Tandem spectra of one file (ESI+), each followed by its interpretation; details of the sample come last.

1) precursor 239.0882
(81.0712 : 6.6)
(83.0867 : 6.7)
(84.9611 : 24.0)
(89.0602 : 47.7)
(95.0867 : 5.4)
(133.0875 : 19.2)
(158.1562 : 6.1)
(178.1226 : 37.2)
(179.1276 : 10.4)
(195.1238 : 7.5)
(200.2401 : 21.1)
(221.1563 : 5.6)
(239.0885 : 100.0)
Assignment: Fragments with one fitting formula: 95.0867 C7H11+, 89.0602 C4H9O2+, 83.0867 C6H11+. Possible markers: 89.0602 (polyethylene glycol unit). No confident formula. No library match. Elutes at 4.5 min.

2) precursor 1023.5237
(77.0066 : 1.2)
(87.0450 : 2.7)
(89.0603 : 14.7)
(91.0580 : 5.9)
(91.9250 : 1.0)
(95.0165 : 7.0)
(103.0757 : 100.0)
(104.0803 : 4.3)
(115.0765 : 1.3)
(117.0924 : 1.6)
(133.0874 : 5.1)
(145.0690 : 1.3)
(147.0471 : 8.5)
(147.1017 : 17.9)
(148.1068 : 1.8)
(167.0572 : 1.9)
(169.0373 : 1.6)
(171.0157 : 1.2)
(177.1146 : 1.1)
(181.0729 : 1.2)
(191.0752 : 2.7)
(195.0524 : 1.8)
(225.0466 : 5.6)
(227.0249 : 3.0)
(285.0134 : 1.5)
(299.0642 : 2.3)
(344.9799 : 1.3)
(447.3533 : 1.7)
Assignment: Fragments with one fitting formula: 103.0757 C5H11O2+, 89.0603 C4H9O2+. No confident formula. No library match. Elutes at 9.8 min.

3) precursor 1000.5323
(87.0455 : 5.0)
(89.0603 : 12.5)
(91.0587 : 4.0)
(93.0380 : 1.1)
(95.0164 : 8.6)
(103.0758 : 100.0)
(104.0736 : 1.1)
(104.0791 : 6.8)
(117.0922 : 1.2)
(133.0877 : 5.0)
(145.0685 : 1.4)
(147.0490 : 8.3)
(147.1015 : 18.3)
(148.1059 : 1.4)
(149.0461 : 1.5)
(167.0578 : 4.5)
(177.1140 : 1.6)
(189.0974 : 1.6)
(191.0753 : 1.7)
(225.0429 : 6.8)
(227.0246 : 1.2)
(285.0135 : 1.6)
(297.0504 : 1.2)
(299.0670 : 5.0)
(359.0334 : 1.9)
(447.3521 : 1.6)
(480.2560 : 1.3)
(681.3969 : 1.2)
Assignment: Fragments with one fitting formula: 103.0758 C5H11O2+, 89.0603 C4H9O2+. No confident formula. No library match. Elutes at 9.9 min.

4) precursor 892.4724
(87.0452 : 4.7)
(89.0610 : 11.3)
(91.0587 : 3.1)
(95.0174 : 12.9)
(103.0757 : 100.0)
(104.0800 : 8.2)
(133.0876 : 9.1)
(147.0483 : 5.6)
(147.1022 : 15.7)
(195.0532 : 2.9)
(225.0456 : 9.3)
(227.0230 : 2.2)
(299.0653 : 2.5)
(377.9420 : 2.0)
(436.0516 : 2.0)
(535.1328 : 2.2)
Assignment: Fragments with one fitting formula: 147.1022 C7H15O3+, 103.0757 C5H11O2+. No confident formula. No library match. Elutes at 9.2 min.

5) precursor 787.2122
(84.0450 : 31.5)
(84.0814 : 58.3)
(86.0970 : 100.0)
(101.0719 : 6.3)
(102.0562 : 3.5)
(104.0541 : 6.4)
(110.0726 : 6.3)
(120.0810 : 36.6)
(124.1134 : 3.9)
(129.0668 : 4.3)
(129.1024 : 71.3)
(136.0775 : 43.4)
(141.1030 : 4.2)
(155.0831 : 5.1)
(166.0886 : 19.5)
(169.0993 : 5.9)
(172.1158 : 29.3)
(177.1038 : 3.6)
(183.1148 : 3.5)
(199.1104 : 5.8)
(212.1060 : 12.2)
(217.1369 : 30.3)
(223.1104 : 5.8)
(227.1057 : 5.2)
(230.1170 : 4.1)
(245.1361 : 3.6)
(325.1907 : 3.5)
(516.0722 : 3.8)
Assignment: Fragments with one fitting formula: 120.0810 C8H10N+, 101.0719 C4H9N2O+, 86.0970 C5H12N+, 84.0814 C5H10N+, 84.0450 C4H6NO+. Possible markers: 120.0810 (phenylalanine immonium), 86.0970 (leucine or isoleucine immonium), 84.0814 (lysine or pipecolate immonium). No confident formula. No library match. Elutes at 4.2 min.

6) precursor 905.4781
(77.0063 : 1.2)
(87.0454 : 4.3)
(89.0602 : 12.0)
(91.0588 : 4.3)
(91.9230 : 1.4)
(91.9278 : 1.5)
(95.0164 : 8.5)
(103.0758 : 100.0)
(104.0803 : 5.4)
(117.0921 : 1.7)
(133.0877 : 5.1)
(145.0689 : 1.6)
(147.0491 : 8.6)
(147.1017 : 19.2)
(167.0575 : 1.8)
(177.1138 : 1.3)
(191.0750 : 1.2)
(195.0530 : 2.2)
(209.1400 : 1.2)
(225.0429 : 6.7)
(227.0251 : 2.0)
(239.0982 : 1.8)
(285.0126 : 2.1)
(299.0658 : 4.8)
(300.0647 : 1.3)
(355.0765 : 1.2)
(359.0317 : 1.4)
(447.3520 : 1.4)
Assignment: Fragments with one fitting formula: 103.0758 C5H11O2+, 89.0602 C4H9O2+. No confident formula. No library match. Elutes at 9.6 min.

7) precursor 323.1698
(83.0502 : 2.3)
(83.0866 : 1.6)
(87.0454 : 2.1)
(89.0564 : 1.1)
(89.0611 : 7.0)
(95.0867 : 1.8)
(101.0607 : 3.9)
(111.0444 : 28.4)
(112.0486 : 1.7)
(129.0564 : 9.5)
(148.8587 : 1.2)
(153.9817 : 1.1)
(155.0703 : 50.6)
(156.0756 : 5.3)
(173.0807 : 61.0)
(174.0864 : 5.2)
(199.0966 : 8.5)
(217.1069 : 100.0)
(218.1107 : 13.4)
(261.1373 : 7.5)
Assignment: Composition C14H27O8+; not identified further. Elutes at 6.4 min.

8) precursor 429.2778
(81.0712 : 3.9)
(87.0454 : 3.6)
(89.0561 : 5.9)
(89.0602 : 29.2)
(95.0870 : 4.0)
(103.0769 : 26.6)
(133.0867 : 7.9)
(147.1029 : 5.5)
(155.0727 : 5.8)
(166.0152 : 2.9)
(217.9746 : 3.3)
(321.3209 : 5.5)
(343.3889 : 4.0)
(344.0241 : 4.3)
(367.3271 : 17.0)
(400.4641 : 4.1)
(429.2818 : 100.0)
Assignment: Fragments with one fitting formula: 147.1029 C7H15O3+, 133.0867 C6H13O3+, 89.0602 C4H9O2+. Possible markers: 133.0867 (polyethylene glycol unit), 89.0602 (polyethylene glycol unit). No confident formula. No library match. Elutes at 8.8 min.

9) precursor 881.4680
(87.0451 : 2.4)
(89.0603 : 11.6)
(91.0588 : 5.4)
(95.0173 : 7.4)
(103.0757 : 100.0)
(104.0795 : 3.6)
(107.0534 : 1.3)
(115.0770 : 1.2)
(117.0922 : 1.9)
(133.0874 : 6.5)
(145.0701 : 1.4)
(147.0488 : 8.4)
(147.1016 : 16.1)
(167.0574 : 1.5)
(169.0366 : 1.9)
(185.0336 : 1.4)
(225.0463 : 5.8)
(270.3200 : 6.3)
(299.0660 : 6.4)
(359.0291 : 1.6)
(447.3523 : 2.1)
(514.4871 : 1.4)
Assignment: Fragments with one fitting formula: 103.0757 C5H11O2+, 89.0603 C4H9O2+. No confident formula. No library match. Elutes at 9.5 min.

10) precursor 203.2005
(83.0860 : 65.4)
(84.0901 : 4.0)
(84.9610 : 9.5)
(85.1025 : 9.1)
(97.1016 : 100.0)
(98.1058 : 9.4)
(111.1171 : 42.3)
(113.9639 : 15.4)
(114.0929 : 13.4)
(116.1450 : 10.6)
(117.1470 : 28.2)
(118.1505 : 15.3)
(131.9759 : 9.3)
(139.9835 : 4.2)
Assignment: Tentative composition C12H27O2+. This ion alone may not settle the call. (p = 0.83). Elutes at 4.6 min.
Fragment ions: 83.0860 = C6H11+ | 85.1025 = C6H13+ | 97.1016 = C7H13+ | 111.1171 = C8H15+ (loss of C4H12O2)

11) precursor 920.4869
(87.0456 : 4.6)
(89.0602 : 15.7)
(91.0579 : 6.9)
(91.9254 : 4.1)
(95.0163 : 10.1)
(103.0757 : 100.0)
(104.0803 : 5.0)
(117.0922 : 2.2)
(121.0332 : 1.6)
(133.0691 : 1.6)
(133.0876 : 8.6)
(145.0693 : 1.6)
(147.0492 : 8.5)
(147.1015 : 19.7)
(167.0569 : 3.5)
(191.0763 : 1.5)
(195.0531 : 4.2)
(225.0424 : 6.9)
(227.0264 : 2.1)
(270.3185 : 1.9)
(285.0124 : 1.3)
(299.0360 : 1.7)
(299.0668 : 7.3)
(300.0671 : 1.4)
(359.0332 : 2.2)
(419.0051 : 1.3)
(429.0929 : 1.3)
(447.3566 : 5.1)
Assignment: Fragments with one fitting formula: 103.0757 C5H11O2+, 89.0602 C4H9O2+. Possible markers: 89.0602 (polyethylene glycol unit). No confident formula. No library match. Elutes at 9.8 min.

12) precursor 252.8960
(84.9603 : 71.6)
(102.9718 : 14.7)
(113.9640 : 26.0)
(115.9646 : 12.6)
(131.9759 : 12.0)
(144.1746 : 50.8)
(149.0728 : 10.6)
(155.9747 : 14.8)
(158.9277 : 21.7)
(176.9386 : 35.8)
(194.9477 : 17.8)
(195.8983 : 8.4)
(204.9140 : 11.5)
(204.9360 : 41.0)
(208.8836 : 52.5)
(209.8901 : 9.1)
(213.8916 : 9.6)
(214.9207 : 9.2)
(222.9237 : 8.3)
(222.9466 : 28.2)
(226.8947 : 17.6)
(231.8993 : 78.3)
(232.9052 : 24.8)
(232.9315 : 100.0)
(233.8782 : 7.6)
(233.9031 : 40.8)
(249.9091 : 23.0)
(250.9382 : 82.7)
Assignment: Reads as inorganic or metal-containing ion. (p = 0.80). Elutes at 11.1 min.

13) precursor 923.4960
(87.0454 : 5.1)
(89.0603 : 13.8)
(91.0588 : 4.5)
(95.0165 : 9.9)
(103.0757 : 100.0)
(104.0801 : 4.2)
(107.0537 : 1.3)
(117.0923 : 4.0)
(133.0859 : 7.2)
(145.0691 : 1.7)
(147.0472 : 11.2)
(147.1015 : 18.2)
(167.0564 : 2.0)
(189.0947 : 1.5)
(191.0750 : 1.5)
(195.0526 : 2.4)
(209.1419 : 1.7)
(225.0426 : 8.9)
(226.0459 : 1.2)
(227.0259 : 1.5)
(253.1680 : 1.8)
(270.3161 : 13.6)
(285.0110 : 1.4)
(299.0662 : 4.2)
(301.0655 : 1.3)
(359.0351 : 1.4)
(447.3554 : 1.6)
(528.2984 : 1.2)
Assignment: Fragments with one fitting formula: 103.0757 C5H11O2+, 89.0603 C4H9O2+. No confident formula. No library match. Elutes at 9.7 min.

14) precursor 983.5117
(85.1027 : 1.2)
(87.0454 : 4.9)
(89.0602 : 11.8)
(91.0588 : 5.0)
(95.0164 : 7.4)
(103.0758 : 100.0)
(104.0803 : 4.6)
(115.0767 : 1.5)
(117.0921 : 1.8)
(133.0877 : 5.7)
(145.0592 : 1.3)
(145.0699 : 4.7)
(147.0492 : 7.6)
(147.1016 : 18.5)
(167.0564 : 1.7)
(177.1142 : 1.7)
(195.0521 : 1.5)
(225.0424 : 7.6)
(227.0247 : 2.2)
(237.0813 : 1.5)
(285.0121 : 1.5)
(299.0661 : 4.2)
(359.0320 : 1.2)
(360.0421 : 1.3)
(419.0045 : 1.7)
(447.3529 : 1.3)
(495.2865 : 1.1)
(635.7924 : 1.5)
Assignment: Fragments with one fitting formula: 103.0758 C5H11O2+, 89.0602 C4H9O2+. No confident formula. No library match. Elutes at 9.6 min.

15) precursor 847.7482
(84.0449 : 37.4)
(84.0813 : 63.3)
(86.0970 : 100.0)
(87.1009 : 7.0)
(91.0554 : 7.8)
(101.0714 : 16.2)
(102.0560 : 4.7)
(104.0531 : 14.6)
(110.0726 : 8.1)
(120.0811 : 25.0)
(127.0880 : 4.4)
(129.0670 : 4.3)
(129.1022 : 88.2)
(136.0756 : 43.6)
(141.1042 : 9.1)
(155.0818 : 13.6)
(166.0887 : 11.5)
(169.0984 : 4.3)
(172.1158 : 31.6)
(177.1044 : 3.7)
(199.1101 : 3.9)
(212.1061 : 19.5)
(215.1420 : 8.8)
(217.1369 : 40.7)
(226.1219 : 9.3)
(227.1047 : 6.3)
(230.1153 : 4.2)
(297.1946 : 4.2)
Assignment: Fragments with one fitting formula: 120.0811 C8H10N+, 101.0714 C4H9N2O+, 91.0554 C7H7+, 86.0970 C5H12N+, 84.0813 C5H10N+, 84.0449 C4H6NO+. Possible markers: 120.0811 (phenylalanine immonium), 86.0970 (leucine or isoleucine immonium), 84.0813 (lysine or pipecolate immonium). No confident formula. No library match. Elutes at 4.3 min.

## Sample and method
Species: Homo sapiens
Mass spectrometer: Q Exactive
Preparation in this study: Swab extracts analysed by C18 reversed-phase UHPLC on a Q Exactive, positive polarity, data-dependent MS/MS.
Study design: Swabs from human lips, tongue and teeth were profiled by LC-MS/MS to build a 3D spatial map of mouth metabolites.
Material: mouth swab
Method: C18 RP-UHPLC, Q Exactive, positive mode
Title: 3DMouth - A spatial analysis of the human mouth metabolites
